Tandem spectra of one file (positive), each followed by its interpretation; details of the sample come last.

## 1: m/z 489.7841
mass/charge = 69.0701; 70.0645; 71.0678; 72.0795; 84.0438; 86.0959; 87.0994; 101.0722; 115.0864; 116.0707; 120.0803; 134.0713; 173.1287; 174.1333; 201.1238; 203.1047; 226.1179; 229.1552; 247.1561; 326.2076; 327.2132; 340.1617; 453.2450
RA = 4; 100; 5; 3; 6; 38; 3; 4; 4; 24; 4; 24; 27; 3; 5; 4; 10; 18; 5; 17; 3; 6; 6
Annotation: Low-mass fragments fit 173.1287 C8H17N2O2+, 134.0713 C7H8N3+, 116.0707 C5H10NO2+, 86.0959 C5H12N+, 84.0438 C4H6NO+, 70.0645 C4H8N+. Commonly read as 86.0959 (leucine or isoleucine immonium), 70.0645 (proline immonium), though other structures fit. Elutes at 9.5 min.

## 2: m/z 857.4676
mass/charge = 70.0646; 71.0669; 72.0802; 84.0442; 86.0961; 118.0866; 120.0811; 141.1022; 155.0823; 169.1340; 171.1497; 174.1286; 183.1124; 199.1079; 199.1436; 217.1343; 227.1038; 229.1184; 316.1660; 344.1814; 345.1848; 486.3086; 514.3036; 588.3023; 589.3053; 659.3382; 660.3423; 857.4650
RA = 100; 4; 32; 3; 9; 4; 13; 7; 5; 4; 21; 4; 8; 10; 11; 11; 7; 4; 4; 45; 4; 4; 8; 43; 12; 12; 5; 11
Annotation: Low-mass fragments fit 171.1497 C9H19N2O+, 141.1022 C7H13N2O+, 120.0811 C8H10N+, 86.0961 C5H12N+, 72.0802 C4H10N+, 70.0646 C4H8N+. Commonly read as 70.0646 (proline immonium), though other structures fit. Elutes at 9.5 min.

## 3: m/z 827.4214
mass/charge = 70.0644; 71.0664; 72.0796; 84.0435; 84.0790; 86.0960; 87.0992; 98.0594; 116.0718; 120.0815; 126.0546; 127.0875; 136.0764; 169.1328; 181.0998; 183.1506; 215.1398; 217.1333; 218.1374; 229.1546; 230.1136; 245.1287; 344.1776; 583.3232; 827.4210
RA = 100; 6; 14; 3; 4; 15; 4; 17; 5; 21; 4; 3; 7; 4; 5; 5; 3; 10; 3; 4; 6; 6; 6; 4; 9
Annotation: Low-mass fragments fit 136.0764 C8H10NO+, 120.0815 C8H10N+, 86.0960 C5H12N+. Commonly read as 120.0815 (phenylalanine immonium), 86.0960 (leucine or isoleucine immonium), though other structures fit. Elutes at 9.6 min.

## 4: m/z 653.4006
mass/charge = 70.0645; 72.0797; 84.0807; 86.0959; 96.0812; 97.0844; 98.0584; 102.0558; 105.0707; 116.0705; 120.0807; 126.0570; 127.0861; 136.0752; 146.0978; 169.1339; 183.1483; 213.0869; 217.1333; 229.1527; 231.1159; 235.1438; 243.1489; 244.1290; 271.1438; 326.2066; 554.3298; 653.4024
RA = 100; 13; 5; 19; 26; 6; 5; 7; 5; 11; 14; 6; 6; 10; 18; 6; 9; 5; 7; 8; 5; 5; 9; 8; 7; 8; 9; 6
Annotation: Low-mass fragments fit 169.1339 C9H17N2O+, 120.0807 C8H10N+, 116.0705 C5H10NO2+, 96.0812 C6H10N+, 86.0959 C5H12N+, 70.0645 C4H8N+. Commonly read as 86.0959 (leucine or isoleucine immonium), 70.0645 (proline immonium), though other structures fit. Elutes at 9.6 min.

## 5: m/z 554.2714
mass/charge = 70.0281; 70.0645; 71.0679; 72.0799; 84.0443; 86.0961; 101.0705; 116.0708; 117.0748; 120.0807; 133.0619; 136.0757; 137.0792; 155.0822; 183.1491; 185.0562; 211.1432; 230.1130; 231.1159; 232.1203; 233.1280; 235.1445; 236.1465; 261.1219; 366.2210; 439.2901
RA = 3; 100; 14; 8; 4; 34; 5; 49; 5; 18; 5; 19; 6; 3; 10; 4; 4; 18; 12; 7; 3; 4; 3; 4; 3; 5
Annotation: Low-mass fragments fit 136.0757 C8H10NO+, 120.0807 C8H10N+, 116.0708 C5H10NO2+, 86.0961 C5H12N+. Commonly read as 136.0757 (tyrosine immonium), 120.0807 (phenylalanine immonium), 86.0961 (leucine or isoleucine immonium), though other structures fit. Elutes at 9.6 min.

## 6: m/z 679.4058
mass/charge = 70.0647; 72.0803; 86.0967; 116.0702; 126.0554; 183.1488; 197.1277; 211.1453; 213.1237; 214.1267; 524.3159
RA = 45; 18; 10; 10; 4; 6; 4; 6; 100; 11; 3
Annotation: Low-mass fragments fit 116.0702 C5H10NO2+, 86.0967 C5H12N+, 72.0803 C4H10N+, 70.0647 C4H8N+. Commonly read as 70.0647 (proline immonium), though other structures fit. Elutes at 9.6 min.

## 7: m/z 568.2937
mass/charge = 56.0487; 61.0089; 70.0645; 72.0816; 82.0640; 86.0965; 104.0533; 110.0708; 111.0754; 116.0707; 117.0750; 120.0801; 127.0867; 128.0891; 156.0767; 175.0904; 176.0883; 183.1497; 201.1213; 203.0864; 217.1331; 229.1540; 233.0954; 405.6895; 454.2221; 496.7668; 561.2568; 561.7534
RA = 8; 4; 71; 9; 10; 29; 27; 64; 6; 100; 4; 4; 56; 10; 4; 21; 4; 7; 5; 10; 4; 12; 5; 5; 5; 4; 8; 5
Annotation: Low-mass fragments fit 127.0867 C6H11N2O+, 116.0707 C5H10NO2+, 110.0708 C5H8N3+, 86.0965 C5H12N+, 70.0645 C4H8N+. Commonly read as 110.0708 (histidine immonium), 86.0965 (leucine or isoleucine immonium), 70.0645 (proline immonium), though other structures fit. Elutes at 9.7 min.

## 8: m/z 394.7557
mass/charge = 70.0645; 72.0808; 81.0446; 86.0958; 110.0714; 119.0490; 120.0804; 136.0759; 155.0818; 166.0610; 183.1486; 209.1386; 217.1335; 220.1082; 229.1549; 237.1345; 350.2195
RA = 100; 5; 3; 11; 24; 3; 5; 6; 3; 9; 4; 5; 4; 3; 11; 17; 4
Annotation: Low-mass fragments fit 136.0759 C8H10NO+, 110.0714 C5H8N3+, 86.0958 C5H12N+, 70.0645 C4H8N+. Commonly read as 110.0714 (histidine immonium), 70.0645 (proline immonium), though other structures fit. Elutes at 9.7 min.

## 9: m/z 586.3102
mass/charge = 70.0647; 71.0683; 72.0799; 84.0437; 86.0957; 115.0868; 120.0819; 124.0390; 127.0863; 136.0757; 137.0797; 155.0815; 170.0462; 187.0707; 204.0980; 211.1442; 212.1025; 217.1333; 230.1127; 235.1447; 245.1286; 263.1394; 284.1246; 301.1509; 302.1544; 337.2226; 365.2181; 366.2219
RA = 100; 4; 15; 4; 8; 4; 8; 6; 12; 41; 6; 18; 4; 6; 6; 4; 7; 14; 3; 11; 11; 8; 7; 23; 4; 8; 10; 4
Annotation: Low-mass fragments fit 155.0815 C7H11N2O2+, 136.0757 C8H10NO+, 70.0647 C4H8N+. Commonly read as 136.0757 (tyrosine immonium), 70.0647 (proline immonium), though other structures fit. Elutes at 9.7 min.

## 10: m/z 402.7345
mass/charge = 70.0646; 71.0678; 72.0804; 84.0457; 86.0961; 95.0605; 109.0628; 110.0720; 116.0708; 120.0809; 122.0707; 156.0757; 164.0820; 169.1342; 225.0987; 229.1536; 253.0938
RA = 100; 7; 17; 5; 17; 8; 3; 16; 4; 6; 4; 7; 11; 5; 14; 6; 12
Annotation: Low-mass fragments fit 120.0809 C8H10N+, 95.0605 C5H7N2+, 86.0961 C5H12N+, 72.0804 C4H10N+, 70.0646 C4H8N+. Commonly read as 86.0961 (leucine or isoleucine immonium), 70.0646 (proline immonium), though other structures fit. Elutes at 9.7 min.

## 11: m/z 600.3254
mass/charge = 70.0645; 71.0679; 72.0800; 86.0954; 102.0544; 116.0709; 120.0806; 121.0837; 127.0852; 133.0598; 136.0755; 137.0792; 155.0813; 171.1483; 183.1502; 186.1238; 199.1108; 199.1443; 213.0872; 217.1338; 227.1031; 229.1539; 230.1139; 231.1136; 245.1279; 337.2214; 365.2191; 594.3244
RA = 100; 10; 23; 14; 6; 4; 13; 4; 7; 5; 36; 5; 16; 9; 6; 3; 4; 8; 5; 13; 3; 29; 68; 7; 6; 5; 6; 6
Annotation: Low-mass fragments fit 155.0813 C7H11N2O2+, 120.0806 C8H10N+, 102.0544 C4H8NO2+, 70.0645 C4H8N+. Commonly read as 70.0645 (proline immonium), though other structures fit. Elutes at 9.7 min.

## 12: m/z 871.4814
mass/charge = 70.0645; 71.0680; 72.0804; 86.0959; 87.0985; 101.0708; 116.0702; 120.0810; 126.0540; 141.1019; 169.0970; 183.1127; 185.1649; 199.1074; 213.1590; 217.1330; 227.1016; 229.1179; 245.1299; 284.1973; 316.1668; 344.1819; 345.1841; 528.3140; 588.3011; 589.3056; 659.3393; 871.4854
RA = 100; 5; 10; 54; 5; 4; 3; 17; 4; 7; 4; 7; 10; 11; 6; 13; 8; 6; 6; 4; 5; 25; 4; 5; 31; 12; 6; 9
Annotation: Low-mass fragments fit 120.0810 C8H10N+, 86.0959 C5H12N+, 72.0804 C4H10N+, 70.0645 C4H8N+. Commonly read as 120.0810 (phenylalanine immonium), 86.0959 (leucine or isoleucine immonium), 70.0645 (proline immonium), though other structures fit. Elutes at 9.7 min.

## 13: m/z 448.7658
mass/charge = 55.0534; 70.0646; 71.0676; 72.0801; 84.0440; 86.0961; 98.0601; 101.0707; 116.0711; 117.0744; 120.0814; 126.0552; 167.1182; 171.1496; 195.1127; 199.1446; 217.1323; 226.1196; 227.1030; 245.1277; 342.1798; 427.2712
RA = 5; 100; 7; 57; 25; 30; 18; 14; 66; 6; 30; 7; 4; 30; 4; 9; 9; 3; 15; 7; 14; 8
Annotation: Low-mass fragments fit 171.1496 C9H19N2O+, 126.0552 C6H8NO2+, 120.0814 C8H10N+, 116.0711 C5H10NO2+, 101.0707 C4H9N2O+, 98.0601 C5H8NO+, 86.0961 C5H12N+, 84.0440 C4H6NO+, 70.0646 C4H8N+. Commonly read as 120.0814 (phenylalanine immonium), 86.0961 (leucine or isoleucine immonium), 84.0440 (glutamate or glutamine fragment), though other structures fit. Elutes at 9.7 min.

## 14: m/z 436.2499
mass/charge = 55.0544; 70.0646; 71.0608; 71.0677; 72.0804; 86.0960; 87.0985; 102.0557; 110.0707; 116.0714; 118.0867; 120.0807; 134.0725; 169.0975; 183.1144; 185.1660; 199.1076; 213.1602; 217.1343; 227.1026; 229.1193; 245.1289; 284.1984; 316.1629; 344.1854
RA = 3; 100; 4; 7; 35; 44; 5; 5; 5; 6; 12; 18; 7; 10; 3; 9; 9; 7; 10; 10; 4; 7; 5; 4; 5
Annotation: Low-mass fragments fit 169.0975 C8H13N2O2+, 120.0807 C8H10N+, 118.0867 C5H12NO2+, 116.0714 C5H10NO2+, 86.0960 C5H12N+, 72.0804 C4H10N+, 70.0646 C4H8N+. Commonly read as 120.0807 (phenylalanine immonium), 86.0960 (leucine or isoleucine immonium), 70.0646 (proline immonium), though other structures fit. Elutes at 9.8 min.

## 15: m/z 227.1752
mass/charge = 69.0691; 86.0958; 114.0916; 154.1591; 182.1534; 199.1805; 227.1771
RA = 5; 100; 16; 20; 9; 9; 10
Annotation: Tentatively Cyclo(L-leucyl-leucyl), CC(C)CC1NC(=O)C(CC(C)C)NC1=O or a related isomer (C12H22N2O2, [M+H]+). Class: Carboxylic acids and derivatives. Elutes at 9.8 min.
Chance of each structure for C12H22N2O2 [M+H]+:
Cyclo(L-leucyl-leucyl), CC(C)CC1NC(=O)C(CC(C)C)NC1=O 0.52
Cyclo-(Leu-Ile), CCC(C)C1N=C(O)C(CC(C)C)N=C1O 0.04
none of these 0.44
Annotated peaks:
69.0691 C5H9+
86.0958 C5H12N+
114.0916 C6H12NO+
154.1591 C10H20N+
182.1534 C11H20NO+
199.1805 C11H23N2O+
227.1771 precursor

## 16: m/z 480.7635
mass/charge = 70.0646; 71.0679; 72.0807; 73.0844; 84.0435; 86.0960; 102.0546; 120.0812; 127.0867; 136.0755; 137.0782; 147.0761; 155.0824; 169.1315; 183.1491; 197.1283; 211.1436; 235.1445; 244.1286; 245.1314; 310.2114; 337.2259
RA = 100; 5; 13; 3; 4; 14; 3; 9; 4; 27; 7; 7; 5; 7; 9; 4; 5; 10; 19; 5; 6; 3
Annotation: Low-mass fragments fit 147.0761 C5H11N2O3+, 136.0755 C8H10NO+, 120.0812 C8H10N+, 86.0960 C5H12N+, 72.0807 C4H10N+, 70.0646 C4H8N+. Commonly read as 136.0755 (tyrosine immonium), 70.0646 (proline immonium), though other structures fit. Elutes at 9.9 min.

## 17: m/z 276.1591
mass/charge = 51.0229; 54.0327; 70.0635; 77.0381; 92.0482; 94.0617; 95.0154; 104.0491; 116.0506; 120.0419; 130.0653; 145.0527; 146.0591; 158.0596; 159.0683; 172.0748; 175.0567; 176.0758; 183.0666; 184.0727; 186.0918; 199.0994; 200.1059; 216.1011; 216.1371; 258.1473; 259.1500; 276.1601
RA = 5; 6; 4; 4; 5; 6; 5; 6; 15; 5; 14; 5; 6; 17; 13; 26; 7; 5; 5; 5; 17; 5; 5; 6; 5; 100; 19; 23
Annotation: Ion formula probably C16H22NO3+. Elutes at 9.9 min.

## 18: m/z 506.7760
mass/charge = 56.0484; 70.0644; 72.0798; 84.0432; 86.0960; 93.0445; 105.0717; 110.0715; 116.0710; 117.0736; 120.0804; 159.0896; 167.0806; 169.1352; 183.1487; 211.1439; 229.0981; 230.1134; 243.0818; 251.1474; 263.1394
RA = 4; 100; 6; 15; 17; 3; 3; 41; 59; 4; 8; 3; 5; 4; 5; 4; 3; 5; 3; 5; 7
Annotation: Low-mass fragments fit 120.0804 C8H10N+, 116.0710 C5H10NO2+, 110.0715 C5H8N3+, 86.0960 C5H12N+. Commonly read as 110.0715 (histidine immonium), 86.0960 (leucine or isoleucine immonium), though other structures fit. Elutes at 9.9 min.

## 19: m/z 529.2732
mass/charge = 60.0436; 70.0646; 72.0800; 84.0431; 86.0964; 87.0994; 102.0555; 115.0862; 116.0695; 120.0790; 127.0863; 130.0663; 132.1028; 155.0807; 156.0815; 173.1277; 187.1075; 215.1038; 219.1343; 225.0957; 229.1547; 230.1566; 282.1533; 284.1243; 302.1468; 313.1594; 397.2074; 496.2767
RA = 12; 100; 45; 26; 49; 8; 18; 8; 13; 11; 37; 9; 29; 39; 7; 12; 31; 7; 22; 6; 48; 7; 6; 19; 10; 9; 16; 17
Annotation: Low-mass fragments fit 115.0862 C5H11N2O+, 102.0555 C4H8NO2+, 86.0964 C5H12N+, 70.0646 C4H8N+. Commonly read as 86.0964 (leucine or isoleucine immonium), 70.0646 (proline immonium), though other structures fit. Elutes at 9.9 min.

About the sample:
Source: Pseudomonas aeruginosa
Instrument: timsTOF Pro
Sample metadata: time: grown to OD600 about 2; material: bacterial cell pellet; medium: LB medium; extract: methanol; strain: isolate ESP046; method: reversed-phase C18 LC-MS, ESI positive, timsTOF Pro
Title: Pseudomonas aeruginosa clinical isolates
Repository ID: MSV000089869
